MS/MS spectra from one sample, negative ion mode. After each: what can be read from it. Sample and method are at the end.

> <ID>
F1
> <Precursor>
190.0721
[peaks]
> 146.0459 [999] C5H8NO4-
> 190.0720 [760] C7H12NO5- (precursor)
> 102.0560 [211] C4H8NO2-
> 74.0247 [60] C2H4NO2-
-> [M-H]- of C7H13NO5; best candidate, uncertain: N-lactoylthreonine, CC(O)C(=O)NC(C(=O)O)C(C)O. Class: Carboxylic acids and derivatives.
Chance of each structure for C7H13NO5 [M-H]-: N-lactoylthreonine, CC(O)C(=O)NC(C(=O)O)C(C)O, p=67% | something else, p=33%

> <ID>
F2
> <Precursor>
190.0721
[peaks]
> 146.0460 [999] C5H8NO4-
> 190.0722 [710] C7H12NO5- (precursor)
> 102.0561 [218] C4H8NO2-
> 74.0248 [57] C2H4NO2-
> 58.0299 [43] C2H4NO-
> 89.0244 [40] C3H5O3-
> 143.8651 [33]
> 128.0352 [33]
-> [M-H]- of C7H13NO5; best candidate, uncertain: N-lactoylthreonine, CC(O)C(=O)NC(C(=O)O)C(C)O. Class: Carboxylic acids and derivatives.
Chance of each structure for C7H13NO5 [M-H]-: N-lactoylthreonine, CC(O)C(=O)NC(C(=O)O)C(C)O, p=67% | something else, p=33%

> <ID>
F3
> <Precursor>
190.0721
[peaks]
> 146.0460 [999] C5H8NO4-
> 190.0721 [713] C7H12NO5- (precursor)
> 102.0561 [219] C4H8NO2-
> 58.0299 [49] C2H4NO-
> 74.0248 [48] C2H4NO2-
> 89.0244 [41] C3H5O3-
-> [M-H]- of C7H13NO5; best candidate, uncertain: N-lactoylthreonine, CC(O)C(=O)NC(C(=O)O)C(C)O. Class: Carboxylic acids and derivatives.
Chance of each structure for C7H13NO5 [M-H]-: N-lactoylthreonine, CC(O)C(=O)NC(C(=O)O)C(C)O, p=67% | something else, p=33%

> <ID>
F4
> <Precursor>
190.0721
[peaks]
> 146.0461 [999] C5H8NO4-
> 190.0723 [748] C7H12NO5- (precursor)
> 102.0561 [237] C4H8NO2-
> 143.8652 [66]
-> [M-H]- of C7H13NO5; best candidate, uncertain: N-lactoylthreonine, CC(O)C(=O)NC(C(=O)O)C(C)O. Class: Carboxylic acids and derivatives.
Chance of each structure for C7H13NO5 [M-H]-: N-lactoylthreonine, CC(O)C(=O)NC(C(=O)O)C(C)O, p=65% | something else, p=35%

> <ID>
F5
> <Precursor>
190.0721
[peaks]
> 146.0460 [999] C5H8NO4-
> 190.0722 [735] C7H12NO5- (precursor)
> 102.0561 [244] C4H8NO2-
> 143.8652 [66]
-> [M-H]- of C7H13NO5; best candidate, uncertain: N-lactoylthreonine, CC(O)C(=O)NC(C(=O)O)C(C)O. Class: Carboxylic acids and derivatives.
Chance of each structure for C7H13NO5 [M-H]-: N-lactoylthreonine, CC(O)C(=O)NC(C(=O)O)C(C)O, p=65% | something else, p=35%

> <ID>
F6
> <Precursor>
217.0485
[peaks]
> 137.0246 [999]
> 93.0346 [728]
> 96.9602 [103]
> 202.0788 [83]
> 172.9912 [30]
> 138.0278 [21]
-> Ion formula probably C6H14ClO6-. Much of the strong signal is not assigned to this ion.

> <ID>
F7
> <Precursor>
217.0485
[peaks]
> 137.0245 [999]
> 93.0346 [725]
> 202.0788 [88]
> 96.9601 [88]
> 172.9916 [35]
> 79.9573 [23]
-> Ion formula probably C6H14ClO6-.

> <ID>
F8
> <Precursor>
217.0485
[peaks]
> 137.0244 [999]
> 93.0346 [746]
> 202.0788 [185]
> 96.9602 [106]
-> Ion formula probably C6H14ClO6-.

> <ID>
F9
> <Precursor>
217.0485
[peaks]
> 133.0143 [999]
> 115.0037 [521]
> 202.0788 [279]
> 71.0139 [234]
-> Ion formula probably C6H14ClO6-. A better scan would help confirm this.

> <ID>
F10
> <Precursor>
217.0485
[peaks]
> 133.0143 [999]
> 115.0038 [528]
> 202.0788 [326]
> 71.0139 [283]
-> Ion formula probably C6H14ClO6-. A better scan would help confirm this.

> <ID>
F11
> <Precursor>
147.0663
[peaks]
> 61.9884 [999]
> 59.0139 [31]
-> Ion formula C6H11O4-; adduct and structure open. Much of the strong signal is not assigned to this ion.

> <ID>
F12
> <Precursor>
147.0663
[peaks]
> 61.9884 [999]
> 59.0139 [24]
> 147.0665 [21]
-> Ion formula C6H11O4-; adduct and structure open. Much of the strong signal is not assigned to this ion.

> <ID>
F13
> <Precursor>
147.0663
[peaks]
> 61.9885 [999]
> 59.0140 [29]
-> Ion formula C6H11O4-; adduct and structure open. Much of the strong signal is not assigned to this ion.

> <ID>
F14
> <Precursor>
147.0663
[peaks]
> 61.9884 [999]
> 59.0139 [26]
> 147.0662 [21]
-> Ion formula C6H11O4-; adduct and structure open. Much of the strong signal is not assigned to this ion.

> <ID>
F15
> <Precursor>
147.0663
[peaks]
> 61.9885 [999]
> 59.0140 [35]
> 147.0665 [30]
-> Ion formula C6H11O4-; adduct and structure open. Much of the strong signal is not assigned to this ion.

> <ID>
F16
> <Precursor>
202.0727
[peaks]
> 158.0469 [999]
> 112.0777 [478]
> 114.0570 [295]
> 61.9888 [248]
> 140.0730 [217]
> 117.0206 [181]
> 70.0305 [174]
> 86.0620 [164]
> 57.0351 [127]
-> Neutral losses: C5H8O4 to 70.0305. Small ions: 158.0469 C7H4N5-.

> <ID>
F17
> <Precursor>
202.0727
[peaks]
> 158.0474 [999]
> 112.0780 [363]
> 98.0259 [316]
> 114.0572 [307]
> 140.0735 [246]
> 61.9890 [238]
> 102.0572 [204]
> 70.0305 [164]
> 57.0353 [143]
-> Neutral losses: C5H8O4 to 70.0305. Small ions: 158.0474 C7H4N5-.

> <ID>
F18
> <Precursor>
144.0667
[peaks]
> 144.0668 [999] C6H10NO3- (precursor)
> 102.0561 [472] C4H8NO2-
> 100.0769 [277] C5H10NO-
> 58.0299 [149] C2H4NO-
> 126.0561 [99] C6H8NO2-
-> [M-H]- of C6H11NO3, probably 4-acetamidobutanoate, CC(=O)NCCCC(=O)O. Class: Carboxylic acids and derivatives.
Chance of each structure for C6H11NO3 [M-H]-: 4-acetamidobutanoate, CC(=O)NCCCC(=O)O, p=89% | something else, p=11%

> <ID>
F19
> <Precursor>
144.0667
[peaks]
> 144.0667 [999] C6H10NO3- (precursor)
> 102.0560 [474] C4H8NO2-
> 100.0768 [287] C5H10NO-
> 58.0298 [171] C2H4NO-
> 126.0560 [96] C6H8NO2-
> 100.0404 [61] C4H6NO2-
> 100.0040 [61] C3H2NO3-
-> [M-H]- of C6H11NO3, probably 4-acetamidobutanoate, CC(=O)NCCCC(=O)O. Class: Carboxylic acids and derivatives.
Chance of each structure for C6H11NO3 [M-H]-: 4-acetamidobutanoate, CC(=O)NCCCC(=O)O, p=88% | something else, p=12%

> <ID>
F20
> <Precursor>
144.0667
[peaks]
> 144.0667 [999] C6H10NO3- (precursor)
> 102.0561 [482] C4H8NO2-
> 100.0768 [281] C5H10NO-
> 58.0298 [153] C2H4NO-
> 126.0561 [98] C6H8NO2-
> 100.0040 [89] C3H2NO3-
> 100.0405 [61] C4H6NO2-
-> [M-H]- of C6H11NO3, probably 4-acetamidobutanoate, CC(=O)NCCCC(=O)O. Class: Carboxylic acids and derivatives.
Chance of each structure for C6H11NO3 [M-H]-: 4-acetamidobutanoate, CC(=O)NCCCC(=O)O, p=88% | something else, p=12%

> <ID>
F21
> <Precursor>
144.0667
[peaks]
> 144.0668 [999] C6H10NO3- (precursor)
> 102.0562 [444] C4H8NO2-
> 100.0769 [270] C5H10NO-
> 100.0042 [205] C3H2NO3-
> 58.0299 [137] C2H4NO-
> 126.0562 [98] C6H8NO2-
> 100.0405 [74] C4H6NO2-
-> [M-H]- of C6H11NO3, probably 4-acetamidobutanoate, CC(=O)NCCCC(=O)O. Class: Carboxylic acids and derivatives.
Chance of each structure for C6H11NO3 [M-H]-: 4-acetamidobutanoate, CC(=O)NCCCC(=O)O, p=86% | something else, p=14%

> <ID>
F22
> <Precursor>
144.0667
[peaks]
> 144.0668 [999] C6H10NO3- (precursor)
> 102.0561 [461] C4H8NO2-
> 100.0768 [218] C5H10NO-
> 58.0299 [213] C2H4NO-
> 100.0405 [116] C4H6NO2-
> 126.0561 [76] C6H8NO2-
> 100.0041 [72] C3H2NO3-
-> [M-H]- of C6H11NO3, probably 4-acetamidobutanoate, CC(=O)NCCCC(=O)O. Class: Carboxylic acids and derivatives.
Chance of each structure for C6H11NO3 [M-H]-: 4-acetamidobutanoate, CC(=O)NCCCC(=O)O, p=87% | something else, p=13%
